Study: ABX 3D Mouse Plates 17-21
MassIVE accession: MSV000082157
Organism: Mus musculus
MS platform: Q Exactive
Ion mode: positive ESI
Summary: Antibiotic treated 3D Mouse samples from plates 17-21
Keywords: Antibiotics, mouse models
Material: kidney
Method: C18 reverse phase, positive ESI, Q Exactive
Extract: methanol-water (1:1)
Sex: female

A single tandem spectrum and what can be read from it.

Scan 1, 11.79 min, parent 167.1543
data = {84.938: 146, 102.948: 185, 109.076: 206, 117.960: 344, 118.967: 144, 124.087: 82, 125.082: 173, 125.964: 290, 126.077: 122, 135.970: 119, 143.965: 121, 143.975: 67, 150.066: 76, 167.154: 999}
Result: Ion formula probably C10H19N2+. Another ion of the same compound would help confirm this. Much of the strong signal is not assigned to this ion.
